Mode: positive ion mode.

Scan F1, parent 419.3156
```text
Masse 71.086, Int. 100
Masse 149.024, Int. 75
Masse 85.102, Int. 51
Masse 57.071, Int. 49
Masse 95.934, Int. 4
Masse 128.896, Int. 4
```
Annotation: Ion C26H43O4+, likely [M+H]+ of C26H42O4; structure open. Retention time: 241 s.
Possible structures for C26H42O4 [M+H]+ (probability): Diisononyl phthalate, CC(C)CCCCCCOC(=O)c1ccccc1C(=O)OCCCCCCC(C)C, p=30% | Bis(3,5,5-trimethylhexyl) phthalate, CC(CCOC(=O)c1ccccc1C(=O)OCCC(C)CC(C)(C)C)CC(C)(C)C, p=5% | bis(2,4-dimethylheptyl) benzene-1,2-dicarboxylate, CCCC(C)CC(C)COC(=O)c1ccccc1C(=O)OCC(C)CC(C)CCC, p=3% | none of these, p=62%
Annotated peaks: 57.071: C4H9+ | 71.086: C5H11+ | 85.102: C6H13+ | 149.024: C8H5O3+

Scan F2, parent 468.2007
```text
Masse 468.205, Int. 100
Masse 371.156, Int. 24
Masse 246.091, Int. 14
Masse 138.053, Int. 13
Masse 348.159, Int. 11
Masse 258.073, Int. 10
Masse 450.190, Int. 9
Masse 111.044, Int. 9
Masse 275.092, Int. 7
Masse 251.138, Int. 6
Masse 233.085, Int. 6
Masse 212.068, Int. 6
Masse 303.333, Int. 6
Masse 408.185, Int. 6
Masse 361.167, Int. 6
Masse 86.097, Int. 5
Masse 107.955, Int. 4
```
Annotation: Tentative composition C26H30NO7+. A better scan would help confirm this. Retention time: 239 s.

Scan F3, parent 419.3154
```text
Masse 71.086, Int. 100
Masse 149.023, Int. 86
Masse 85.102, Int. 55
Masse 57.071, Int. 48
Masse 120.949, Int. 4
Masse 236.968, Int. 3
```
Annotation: Ion C26H43O4+, likely [M+H]+ of C26H42O4; structure open. Retention time: 262 s.
Possible structures for C26H42O4 [M+H]+ (probability): Diisononyl phthalate, CC(C)CCCCCCOC(=O)c1ccccc1C(=O)OCCCCCCC(C)C, p=30% | Bis(3,5,5-trimethylhexyl) phthalate, CC(CCOC(=O)c1ccccc1C(=O)OCCC(C)CC(C)(C)C)CC(C)(C)C, p=5% | bis(2,4-dimethylheptyl) benzene-1,2-dicarboxylate, CCCC(C)CC(C)COC(=O)c1ccccc1C(=O)OCC(C)CC(C)CCC, p=3% | none of these, p=62%
Annotated peaks: 57.071: C4H9+ | 71.086: C5H11+ | 85.102: C6H13+ | 149.023: C8H5O3+

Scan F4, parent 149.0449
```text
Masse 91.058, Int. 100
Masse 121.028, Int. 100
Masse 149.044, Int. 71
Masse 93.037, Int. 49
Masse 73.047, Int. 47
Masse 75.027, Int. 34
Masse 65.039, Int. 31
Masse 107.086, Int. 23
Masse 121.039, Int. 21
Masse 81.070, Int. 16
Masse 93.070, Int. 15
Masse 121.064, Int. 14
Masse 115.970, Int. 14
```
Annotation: No confident formula. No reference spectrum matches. Retention time: 253 s.

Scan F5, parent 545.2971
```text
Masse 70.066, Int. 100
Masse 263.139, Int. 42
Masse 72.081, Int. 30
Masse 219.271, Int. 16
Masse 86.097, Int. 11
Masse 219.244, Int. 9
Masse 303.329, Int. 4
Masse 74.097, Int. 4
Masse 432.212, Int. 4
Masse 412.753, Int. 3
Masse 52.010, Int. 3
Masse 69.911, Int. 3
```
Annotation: Ion C28H41N4O7+, likely [M+H]+ of C28H40N4O7; structure open. Retention time: 246 s.
Annotated peaks: 70.066: C4H8N+ | 72.081: C4H10N+ | 74.097: C4H12N+ | 86.097: C5H12N+ | 263.139: C14H19N2O3+

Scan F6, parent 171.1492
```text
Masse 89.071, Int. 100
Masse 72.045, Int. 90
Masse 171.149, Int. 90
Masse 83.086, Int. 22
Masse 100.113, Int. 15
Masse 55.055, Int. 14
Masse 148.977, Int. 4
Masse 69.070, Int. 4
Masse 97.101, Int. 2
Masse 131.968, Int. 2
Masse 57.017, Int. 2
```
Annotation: Ion C9H19N2O+, likely [M+H]+ of C9H18N2O; structure open. Retention time: 259 s.
Possible structures for C9H18N2O [M+H]+ (probability): 3-Cyclohexyl-1,1-dimethylurea, CN(C)C(=O)NC1CCCCC1, p=28% | none of these, p=72%
Annotated peaks: 55.055: C4H7+ | 72.045: C3H6NO+ | 83.086: C6H11+ | 89.071: C3H9N2O+ | 100.113: C6H14N+ | 171.149: C9H19N2O+ (precursor)

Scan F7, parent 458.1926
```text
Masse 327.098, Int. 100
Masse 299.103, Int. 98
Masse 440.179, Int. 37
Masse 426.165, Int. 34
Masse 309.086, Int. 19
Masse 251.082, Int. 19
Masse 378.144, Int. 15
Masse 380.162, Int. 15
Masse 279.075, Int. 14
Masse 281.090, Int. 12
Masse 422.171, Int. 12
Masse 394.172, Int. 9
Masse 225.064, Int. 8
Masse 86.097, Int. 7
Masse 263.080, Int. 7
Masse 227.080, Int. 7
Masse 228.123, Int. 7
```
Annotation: Ion C23H28N3O7+, likely [M+H]+ of C23H27N3O7; structure open. A better scan would help confirm this. Retention time: 238 s.
Annotated peaks: 86.097: C5H12N+ | 228.123: C11H18NO4+ | 251.082: C15H11N2O2+ | 279.075: C13H13NO6+• | 281.090: C13H15NO6+• | 299.103: C16H15N2O4+ | 327.098: C17H15N2O5+ | 380.162: C21H22N3O4+ | 422.171: C23H24N3O5+

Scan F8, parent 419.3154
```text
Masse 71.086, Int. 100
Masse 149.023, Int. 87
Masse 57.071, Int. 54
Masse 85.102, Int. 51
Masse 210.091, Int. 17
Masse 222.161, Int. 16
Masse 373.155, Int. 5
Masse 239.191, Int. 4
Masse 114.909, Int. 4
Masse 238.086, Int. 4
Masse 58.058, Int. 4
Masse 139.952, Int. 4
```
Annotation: Ion C26H43O4+, likely [M+H]+ of C26H42O4; structure open. Retention time: 247 s.
Possible structures for C26H42O4 [M+H]+ (probability): Diisononyl phthalate, CC(C)CCCCCCOC(=O)c1ccccc1C(=O)OCCCCCCC(C)C, p=30% | Bis(3,5,5-trimethylhexyl) phthalate, CC(CCOC(=O)c1ccccc1C(=O)OCCC(C)CC(C)(C)C)CC(C)(C)C, p=5% | bis(2,4-dimethylheptyl) benzene-1,2-dicarboxylate, CCCC(C)CC(C)COC(=O)c1ccccc1C(=O)OCC(C)CC(C)CCC, p=3% | none of these, p=62%
Annotated peaks: 57.071: C4H9+ | 71.086: C5H11+ | 85.102: C6H13+ | 149.023: C8H5O3+ | 222.161: C14H22O2+•

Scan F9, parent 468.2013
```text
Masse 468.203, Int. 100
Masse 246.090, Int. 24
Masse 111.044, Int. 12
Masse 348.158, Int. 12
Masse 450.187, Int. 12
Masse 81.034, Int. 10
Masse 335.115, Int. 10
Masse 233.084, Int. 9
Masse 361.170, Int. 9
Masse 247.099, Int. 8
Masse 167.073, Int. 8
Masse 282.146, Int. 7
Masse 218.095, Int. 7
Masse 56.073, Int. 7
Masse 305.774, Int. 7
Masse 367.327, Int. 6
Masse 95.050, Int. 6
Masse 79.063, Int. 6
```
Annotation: By mass alone: 111.044 C6H7O2+, 95.050 C6H7O+, 81.034 C5H5O+. No confident formula. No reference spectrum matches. Retention time: 251 s.

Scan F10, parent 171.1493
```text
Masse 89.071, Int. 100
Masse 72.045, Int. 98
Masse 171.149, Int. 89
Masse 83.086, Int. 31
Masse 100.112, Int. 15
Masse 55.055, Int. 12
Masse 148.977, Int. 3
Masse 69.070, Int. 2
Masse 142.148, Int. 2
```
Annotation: Ion C9H19N2O+, likely [M+H]+ of C9H18N2O; structure open. Retention time: 237 s.
Possible structures for C9H18N2O [M+H]+ (probability): 3-Cyclohexyl-1,1-dimethylurea, CN(C)C(=O)NC1CCCCC1, p=28% | none of these, p=72%
Annotated peaks: 55.055: C4H7+ | 72.045: C3H6NO+ | 83.086: C6H11+ | 89.071: C3H9N2O+ | 100.112: C6H14N+ | 171.149: C9H19N2O+ (precursor)

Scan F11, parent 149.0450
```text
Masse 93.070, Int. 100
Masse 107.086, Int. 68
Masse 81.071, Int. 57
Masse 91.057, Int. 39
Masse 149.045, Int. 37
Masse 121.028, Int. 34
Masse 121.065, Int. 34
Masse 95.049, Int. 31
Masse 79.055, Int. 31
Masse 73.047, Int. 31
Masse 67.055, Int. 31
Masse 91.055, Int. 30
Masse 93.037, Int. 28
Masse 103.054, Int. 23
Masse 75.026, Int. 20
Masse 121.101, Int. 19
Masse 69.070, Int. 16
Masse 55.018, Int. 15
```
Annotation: Tentative composition C5H9O5+. A better scan would help confirm this. Much of the strong signal is not assigned to this ion. Retention time: 235 s.

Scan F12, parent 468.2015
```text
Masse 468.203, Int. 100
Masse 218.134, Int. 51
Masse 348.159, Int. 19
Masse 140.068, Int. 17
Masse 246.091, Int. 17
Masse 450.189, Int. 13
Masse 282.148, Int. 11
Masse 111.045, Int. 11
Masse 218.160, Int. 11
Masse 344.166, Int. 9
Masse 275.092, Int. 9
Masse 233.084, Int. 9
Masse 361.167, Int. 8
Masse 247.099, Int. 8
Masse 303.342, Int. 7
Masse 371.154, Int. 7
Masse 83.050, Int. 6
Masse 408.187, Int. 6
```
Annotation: Tentative composition C26H30NO7+. A better scan would help confirm this. Retention time: 234 s.

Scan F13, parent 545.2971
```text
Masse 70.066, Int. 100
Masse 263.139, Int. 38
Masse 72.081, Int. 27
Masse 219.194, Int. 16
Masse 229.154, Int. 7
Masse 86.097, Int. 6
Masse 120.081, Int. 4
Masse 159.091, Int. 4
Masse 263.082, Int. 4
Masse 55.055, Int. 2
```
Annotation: Tentative composition C28H41N4O7+. Retention time: 263 s.
Annotated peaks: 70.066: C4H8N+ | 72.081: C4H10N+ | 86.097: C5H12N+ | 120.081: C8H10N+ | 263.139: C14H19N2O3+

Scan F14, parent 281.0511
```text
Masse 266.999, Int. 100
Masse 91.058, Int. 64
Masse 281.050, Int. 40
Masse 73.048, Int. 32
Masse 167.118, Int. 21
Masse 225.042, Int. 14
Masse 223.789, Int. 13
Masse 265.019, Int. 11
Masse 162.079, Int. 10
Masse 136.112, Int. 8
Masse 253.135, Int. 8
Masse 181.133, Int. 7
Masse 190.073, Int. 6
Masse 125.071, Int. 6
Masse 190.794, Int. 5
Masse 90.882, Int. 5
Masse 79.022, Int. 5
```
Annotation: Reads as siloxane background ion. Retention time: 260 s.

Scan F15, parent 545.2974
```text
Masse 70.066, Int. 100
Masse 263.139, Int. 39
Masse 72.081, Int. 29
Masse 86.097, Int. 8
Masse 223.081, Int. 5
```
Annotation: Tentative composition C28H41N4O7+. Retention time: 238 s.
Annotated peaks: 70.066: C4H8N+ | 72.081: C4H10N+ | 86.097: C5H12N+ | 263.139: C14H19N2O3+

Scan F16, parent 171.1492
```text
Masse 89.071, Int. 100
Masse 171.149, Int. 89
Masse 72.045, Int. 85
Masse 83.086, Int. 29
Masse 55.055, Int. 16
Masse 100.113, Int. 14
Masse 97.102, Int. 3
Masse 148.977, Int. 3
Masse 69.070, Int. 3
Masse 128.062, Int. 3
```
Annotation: Ion C9H19N2O+, likely [M+H]+ of C9H18N2O; structure open. Retention time: 243 s.
Possible structures for C9H18N2O [M+H]+ (probability): 3-Cyclohexyl-1,1-dimethylurea, CN(C)C(=O)NC1CCCCC1, p=28% | none of these, p=72%
Annotated peaks: 55.055: C4H7+ | 72.045: C3H6NO+ | 83.086: C6H11+ | 89.071: C3H9N2O+ | 100.113: C6H14N+ | 171.149: C9H19N2O+ (precursor)

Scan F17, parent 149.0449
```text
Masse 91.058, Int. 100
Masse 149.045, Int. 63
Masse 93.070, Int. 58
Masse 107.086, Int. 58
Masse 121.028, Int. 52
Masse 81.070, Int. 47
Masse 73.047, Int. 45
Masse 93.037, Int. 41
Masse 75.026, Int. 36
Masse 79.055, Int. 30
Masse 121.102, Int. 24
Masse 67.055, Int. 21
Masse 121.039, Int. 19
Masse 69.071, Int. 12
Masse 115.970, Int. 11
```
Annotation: By mass alone: 79.055 C6H7+. No confident formula. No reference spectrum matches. Retention time: 259 s.

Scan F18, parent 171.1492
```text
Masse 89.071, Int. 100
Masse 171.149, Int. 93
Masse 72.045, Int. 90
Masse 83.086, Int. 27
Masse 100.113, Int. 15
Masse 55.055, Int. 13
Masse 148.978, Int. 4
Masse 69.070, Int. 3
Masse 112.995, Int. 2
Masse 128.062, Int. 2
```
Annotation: Ion C9H19N2O+, likely [M+H]+ of C9H18N2O; structure open. Retention time: 253 s.
Possible structures for C9H18N2O [M+H]+ (probability): 3-Cyclohexyl-1,1-dimethylurea, CN(C)C(=O)NC1CCCCC1, p=28% | none of these, p=72%
Annotated peaks: 55.055: C4H7+ | 72.045: C3H6NO+ | 83.086: C6H11+ | 89.071: C3H9N2O+ | 100.113: C6H14N+ | 171.149: C9H19N2O+ (precursor)

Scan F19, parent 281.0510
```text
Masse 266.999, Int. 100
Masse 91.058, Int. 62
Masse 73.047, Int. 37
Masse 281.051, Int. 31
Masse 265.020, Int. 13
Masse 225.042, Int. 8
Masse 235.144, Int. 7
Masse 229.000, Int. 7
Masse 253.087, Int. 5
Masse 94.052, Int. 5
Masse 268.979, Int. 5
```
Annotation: Reads as siloxane background ion. Retention time: 248 s.

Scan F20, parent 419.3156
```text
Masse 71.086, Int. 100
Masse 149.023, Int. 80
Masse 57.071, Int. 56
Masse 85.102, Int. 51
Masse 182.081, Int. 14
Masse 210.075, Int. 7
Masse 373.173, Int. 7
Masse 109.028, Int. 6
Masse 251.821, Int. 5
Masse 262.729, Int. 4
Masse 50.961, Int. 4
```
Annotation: Ion C26H43O4+, likely [M+H]+ of C26H42O4; structure open. Class: Benzene and substituted derivatives. Retention time: 236 s.
Possible structures for C26H42O4 [M+H]+ (probability): Diisononyl phthalate, CC(C)CCCCCCOC(=O)c1ccccc1C(=O)OCCCCCCC(C)C, p=30% | Bis(3,5,5-trimethylhexyl) phthalate, CC(CCOC(=O)c1ccccc1C(=O)OCCC(C)CC(C)(C)C)CC(C)(C)C, p=5% | bis(2,4-dimethylheptyl) benzene-1,2-dicarboxylate, CCCC(C)CC(C)COC(=O)c1ccccc1C(=O)OCC(C)CC(C)CCC, p=3% | none of these, p=62%
Annotated peaks: 57.071: C4H9+ | 71.086: C5H11+ | 85.102: C6H13+ | 109.028: C6H5O2+ | 149.023: C8H5O3+

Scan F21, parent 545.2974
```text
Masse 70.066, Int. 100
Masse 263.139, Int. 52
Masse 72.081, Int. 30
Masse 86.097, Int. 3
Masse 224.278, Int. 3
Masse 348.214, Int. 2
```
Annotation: Tentative composition C28H41N4O7+. Retention time: 232 s.
Annotated peaks: 70.066: C4H8N+ | 72.081: C4H10N+ | 263.139: C14H19N2O3+

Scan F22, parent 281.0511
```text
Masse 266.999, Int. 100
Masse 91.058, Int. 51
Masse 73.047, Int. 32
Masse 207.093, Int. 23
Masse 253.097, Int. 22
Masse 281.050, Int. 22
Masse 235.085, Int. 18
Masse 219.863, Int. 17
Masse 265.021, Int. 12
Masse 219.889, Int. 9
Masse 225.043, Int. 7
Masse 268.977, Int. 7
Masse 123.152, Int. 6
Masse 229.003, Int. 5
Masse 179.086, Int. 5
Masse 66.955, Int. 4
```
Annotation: Reads as siloxane background ion. Retention time: 254 s.

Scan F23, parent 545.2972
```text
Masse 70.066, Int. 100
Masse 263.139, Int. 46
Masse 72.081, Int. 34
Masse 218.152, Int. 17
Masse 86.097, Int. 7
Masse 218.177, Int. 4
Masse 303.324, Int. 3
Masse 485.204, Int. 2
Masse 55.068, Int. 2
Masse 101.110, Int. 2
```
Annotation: Ion C28H41N4O7+, likely [M+H]+ of C28H40N4O7; structure open. Retention time: 252 s.
Annotated peaks: 70.066: C4H8N+ | 72.081: C4H10N+ | 86.097: C5H12N+ | 263.139: C14H19N2O3+

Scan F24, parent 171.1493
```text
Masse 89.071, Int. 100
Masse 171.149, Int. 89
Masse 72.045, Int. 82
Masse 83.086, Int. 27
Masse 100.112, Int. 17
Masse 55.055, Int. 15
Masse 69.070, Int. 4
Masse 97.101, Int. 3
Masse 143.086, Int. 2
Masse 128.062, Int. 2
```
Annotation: Ion C9H19N2O+, likely [M+H]+ of C9H18N2O; structure open. Retention time: 265 s.
Possible structures for C9H18N2O [M+H]+ (probability): 3-Cyclohexyl-1,1-dimethylurea, CN(C)C(=O)NC1CCCCC1, p=28% | none of these, p=72%
Annotated peaks: 55.055: C4H7+ | 69.070: C5H9+ | 72.045: C3H6NO+ | 83.086: C6H11+ | 89.071: C3H9N2O+ | 100.112: C6H14N+ | 171.149: C9H19N2O+ (precursor)

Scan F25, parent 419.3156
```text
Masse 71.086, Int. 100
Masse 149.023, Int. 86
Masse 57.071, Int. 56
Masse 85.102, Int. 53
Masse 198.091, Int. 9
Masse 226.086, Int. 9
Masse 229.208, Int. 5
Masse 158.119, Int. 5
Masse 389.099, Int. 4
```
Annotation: Ion C26H43O4+, likely [M+H]+ of C26H42O4; structure open. Retention time: 257 s.
Possible structures for C26H42O4 [M+H]+ (probability): Diisononyl phthalate, CC(C)CCCCCCOC(=O)c1ccccc1C(=O)OCCCCCCC(C)C, p=30% | Bis(3,5,5-trimethylhexyl) phthalate, CC(CCOC(=O)c1ccccc1C(=O)OCCC(C)CC(C)(C)C)CC(C)(C)C, p=5% | bis(2,4-dimethylheptyl) benzene-1,2-dicarboxylate, CCCC(C)CC(C)COC(=O)c1ccccc1C(=O)OCC(C)CC(C)CCC, p=3% | none of these, p=62%
Annotated peaks: 57.071: C4H9+ | 71.086: C5H11+ | 85.102: C6H13+ | 149.023: C8H5O3+

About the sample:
The study covers: Botrytis cinerea, Bacillus subtilis
Mass spectrometer: Q Exactive HF
Method: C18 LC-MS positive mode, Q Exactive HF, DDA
Data set: Botrytis-Bacillus - Interaction
